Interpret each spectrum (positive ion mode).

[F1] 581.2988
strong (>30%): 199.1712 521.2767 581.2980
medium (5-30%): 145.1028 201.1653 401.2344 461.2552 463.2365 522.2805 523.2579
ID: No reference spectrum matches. Candidate ion formulas, none certain: C30H45O11+ (score 0.27, explains 97%). Precursor loses C2H4O2 to 521.2767, C6H12O6 to 401.2344. By mass alone: 145.1028 C11H13+. Eluted at 407 s.

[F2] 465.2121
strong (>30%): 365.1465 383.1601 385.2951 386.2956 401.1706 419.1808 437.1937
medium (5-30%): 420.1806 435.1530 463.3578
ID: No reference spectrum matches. No formula scored well. Eluted at 416 s.

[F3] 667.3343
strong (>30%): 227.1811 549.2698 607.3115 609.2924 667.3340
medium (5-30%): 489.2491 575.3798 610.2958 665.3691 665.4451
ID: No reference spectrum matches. No formula scored well. Precursor loses C2H4O2 to 607.3115. Eluted at 418 s.

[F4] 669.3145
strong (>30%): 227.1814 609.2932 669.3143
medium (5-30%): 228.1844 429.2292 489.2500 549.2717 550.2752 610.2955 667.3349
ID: Best ion formula, uncertain: C31H50NaO14+. Eluted at 420 s.
Fragment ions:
- 227.1814 C17H23+
- 429.2292 C23H34NaO6+
- 489.2500 C25H38NaO8+
- 609.2932 C29H46NaO12+
- 669.3143 C31H50NaO14+ (precursor)

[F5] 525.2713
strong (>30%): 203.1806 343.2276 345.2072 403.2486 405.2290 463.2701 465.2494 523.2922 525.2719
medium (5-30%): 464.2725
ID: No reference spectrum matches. No formula scored well. Precursor loses C2H4O2 to 465.2494, C6H12O6 to 345.2072. Eluted at 421 s.

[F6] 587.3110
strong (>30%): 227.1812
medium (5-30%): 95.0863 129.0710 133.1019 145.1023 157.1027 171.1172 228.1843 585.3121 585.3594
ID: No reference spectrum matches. No formula scored well. By mass alone: 157.1027 C12H13+, 145.1023 C11H13+, 129.0710 C10H9+, 95.0863 C7H11+. Eluted at 421 s.

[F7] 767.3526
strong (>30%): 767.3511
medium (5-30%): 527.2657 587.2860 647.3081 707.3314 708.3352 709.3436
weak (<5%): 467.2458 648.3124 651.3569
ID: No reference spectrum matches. No formula scored well. Precursor loses C2H4O2 to 707.3314, C6H12O6 to 587.2860. Eluted at 422 s.

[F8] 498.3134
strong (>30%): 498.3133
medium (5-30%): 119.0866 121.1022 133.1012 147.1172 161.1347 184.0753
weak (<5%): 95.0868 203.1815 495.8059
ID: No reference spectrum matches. No formula scored well. By mass alone: 121.1022 C9H13+, 119.0866 C9H11+, 95.0868 C7H11+. Eluted at 424 s.

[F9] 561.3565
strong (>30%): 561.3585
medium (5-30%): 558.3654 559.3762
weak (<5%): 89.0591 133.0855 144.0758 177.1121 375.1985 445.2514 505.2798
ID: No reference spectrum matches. No formula scored well. By mass alone: 89.0591 C4H9O2+. Eluted at 432 s.

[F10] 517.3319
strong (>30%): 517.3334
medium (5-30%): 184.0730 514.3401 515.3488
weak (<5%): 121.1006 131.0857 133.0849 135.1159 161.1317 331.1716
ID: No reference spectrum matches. No formula scored well. Eluted at 432 s.

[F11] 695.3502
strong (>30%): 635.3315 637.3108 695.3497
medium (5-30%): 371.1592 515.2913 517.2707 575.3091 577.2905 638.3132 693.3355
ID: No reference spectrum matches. Candidate ion formulas, none certain: C32H55O16+ (score 0.22, explains 87%). Precursor loses C2H4O2 to 635.3315, C6H12O6 to 515.2913. Eluted at 434 s.

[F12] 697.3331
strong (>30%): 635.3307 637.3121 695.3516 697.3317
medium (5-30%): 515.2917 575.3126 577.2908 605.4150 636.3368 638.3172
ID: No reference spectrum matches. No formula scored well. Precursor loses C2H4O2 to 637.3121. Eluted at 436 s.

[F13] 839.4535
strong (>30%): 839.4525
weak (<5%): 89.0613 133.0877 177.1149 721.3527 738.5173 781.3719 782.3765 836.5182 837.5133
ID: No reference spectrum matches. No formula scored well. By mass alone: 89.0613 C4H9O2+. Eluted at 438 s.

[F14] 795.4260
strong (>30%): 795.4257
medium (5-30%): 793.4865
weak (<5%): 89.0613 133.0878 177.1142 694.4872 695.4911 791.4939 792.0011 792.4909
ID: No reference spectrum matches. No formula scored well. By mass alone: 89.0613 C4H9O2+. Eluted at 438 s.

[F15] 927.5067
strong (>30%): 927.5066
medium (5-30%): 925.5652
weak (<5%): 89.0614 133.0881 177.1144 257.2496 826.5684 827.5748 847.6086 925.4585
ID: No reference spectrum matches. No formula scored well. By mass alone: 89.0614 C4H9O2+. Eluted at 438 s.

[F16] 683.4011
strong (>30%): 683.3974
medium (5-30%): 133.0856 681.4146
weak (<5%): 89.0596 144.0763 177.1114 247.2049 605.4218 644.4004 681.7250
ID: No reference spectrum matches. No formula scored well. By mass alone: 144.0763 C5H10N3O2+, 89.0596 C4H9O2+. Eluted at 440 s.

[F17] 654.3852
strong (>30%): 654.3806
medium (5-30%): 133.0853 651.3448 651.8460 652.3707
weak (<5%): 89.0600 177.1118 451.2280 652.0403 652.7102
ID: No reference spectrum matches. No formula scored well. By mass alone: 89.0600 C4H9O2+. Eluted at 440 s.

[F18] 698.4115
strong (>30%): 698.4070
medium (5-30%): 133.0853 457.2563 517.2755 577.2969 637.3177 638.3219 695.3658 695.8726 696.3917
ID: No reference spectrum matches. No formula scored well. Eluted at 440 s.

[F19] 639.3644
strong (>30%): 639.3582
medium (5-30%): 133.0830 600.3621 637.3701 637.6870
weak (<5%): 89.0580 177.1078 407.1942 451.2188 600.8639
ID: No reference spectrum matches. No formula scored well. Eluted at 441 s.

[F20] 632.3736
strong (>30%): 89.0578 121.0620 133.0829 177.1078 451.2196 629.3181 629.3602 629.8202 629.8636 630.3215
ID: Best ion formula, uncertain: C32H55O12+. What was isolated is the M+1 isotope of that ion. Eluted at 442 s.

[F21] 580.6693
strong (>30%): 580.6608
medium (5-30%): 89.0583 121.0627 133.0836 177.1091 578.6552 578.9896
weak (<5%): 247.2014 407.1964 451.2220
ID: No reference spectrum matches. No formula scored well. Eluted at 443 s.

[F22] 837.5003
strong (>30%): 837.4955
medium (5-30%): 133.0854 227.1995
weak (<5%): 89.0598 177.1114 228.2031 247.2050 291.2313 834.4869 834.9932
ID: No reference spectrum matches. No formula scored well. By mass alone: 89.0598 C4H9O2+. Eluted at 445 s.

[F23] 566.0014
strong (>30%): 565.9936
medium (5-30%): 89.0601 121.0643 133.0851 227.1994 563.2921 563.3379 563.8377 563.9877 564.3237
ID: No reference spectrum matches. No formula scored well. By mass alone: 89.0601 C4H9O2+. Eluted at 445 s.

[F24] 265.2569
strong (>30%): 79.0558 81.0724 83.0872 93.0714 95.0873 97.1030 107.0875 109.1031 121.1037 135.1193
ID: Best ion formula, uncertain: C18H33O+. A better scan would help confirm this. Eluted at 463 s.
Fragment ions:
- 79.0558 C6H7+
- 83.0872 C6H11+
- 93.0714 C7H9+
- 95.0873 C7H11+
- 97.1030 C7H13+
- 107.0875 C8H11+
- 109.1031 C8H13+
- 135.1193 C10H15+

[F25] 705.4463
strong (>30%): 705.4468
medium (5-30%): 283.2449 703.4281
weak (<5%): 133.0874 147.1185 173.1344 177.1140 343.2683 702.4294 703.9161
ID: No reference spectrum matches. No formula scored well. By mass alone: 147.1185 C11H15+. Eluted at 472 s.

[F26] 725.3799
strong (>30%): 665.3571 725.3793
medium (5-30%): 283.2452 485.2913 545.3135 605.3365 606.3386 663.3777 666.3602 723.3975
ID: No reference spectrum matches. No formula scored well. Precursor loses C2H4O2 to 665.3571, C6H12O6 to 545.3135. Eluted at 474 s.

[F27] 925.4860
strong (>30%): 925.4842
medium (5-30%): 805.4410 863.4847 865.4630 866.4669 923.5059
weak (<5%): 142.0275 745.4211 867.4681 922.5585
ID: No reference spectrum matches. No formula scored well. Precursor loses C2H4O2 to 865.4630, C6H12O6 to 745.4211. Eluted at 502 s.

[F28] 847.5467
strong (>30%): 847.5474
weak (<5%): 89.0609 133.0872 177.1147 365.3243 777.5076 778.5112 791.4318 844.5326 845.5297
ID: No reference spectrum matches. No formula scored well. By mass alone: 89.0609 C4H9O2+. Eluted at 505 s.

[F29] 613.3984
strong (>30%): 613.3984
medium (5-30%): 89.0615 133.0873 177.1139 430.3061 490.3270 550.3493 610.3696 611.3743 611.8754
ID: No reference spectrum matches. No formula scored well. By mass alone: 89.0615 C4H9O2+. Eluted at 505 s.

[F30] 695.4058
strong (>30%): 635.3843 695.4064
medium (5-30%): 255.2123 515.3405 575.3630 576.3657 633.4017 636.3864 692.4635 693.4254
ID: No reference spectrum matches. No formula scored well. Precursor loses C2H4O2 to 635.3843, C6H12O6 to 515.3405. Eluted at 507 s.

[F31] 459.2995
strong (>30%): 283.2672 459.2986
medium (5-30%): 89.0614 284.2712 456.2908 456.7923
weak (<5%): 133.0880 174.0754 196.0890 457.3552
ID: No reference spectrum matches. Candidate ion formulas, none certain: C23H44N2O5P+ (score 0.13, explains 69%). Precursor loses C6H8O6 to 283.2672. By mass alone: 89.0614 C4H9O2+. Eluted at 524 s.

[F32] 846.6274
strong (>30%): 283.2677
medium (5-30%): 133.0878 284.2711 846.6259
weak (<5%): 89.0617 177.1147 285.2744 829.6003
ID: Best ion formula, uncertain: C46H89NO10P+. Eluted at 526 s.
Fragment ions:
- 283.2677 C18H35O2+
- 846.6259 C46H89NO10P+ (precursor)

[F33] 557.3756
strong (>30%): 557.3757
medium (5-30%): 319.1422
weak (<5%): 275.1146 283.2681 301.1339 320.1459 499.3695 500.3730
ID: [M+Na]+ of C28H54O9; probably CCCCCCCCCCCCCCCC(=O)OCCOCCOCCOCCOCCOCC(=O)O or a near isomer. Eluted at 533 s.
Fragment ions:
- 319.1422 C14H23O8+
- 499.3695 C28H51O7+
- 557.3757 C28H54NaO9+ (precursor)
Chance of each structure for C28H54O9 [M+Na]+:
- CCCCCCCCCCCCCCCC(=O)OCCOCCOCCOCCOCCOCC(=O)O: 0.74
- none of these: 0.26

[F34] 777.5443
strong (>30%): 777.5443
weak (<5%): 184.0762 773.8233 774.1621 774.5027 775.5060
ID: Best ion formula, uncertain: C40H78N2O10P+. Eluted at 547 s.

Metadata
Species: Homo sapiens
Mass spectrometer: maXis
Preparation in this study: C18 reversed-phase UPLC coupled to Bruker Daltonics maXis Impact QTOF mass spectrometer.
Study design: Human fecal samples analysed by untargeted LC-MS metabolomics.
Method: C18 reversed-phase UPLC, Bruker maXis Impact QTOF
Material: feces
Data set: ONR - Human- QTOF
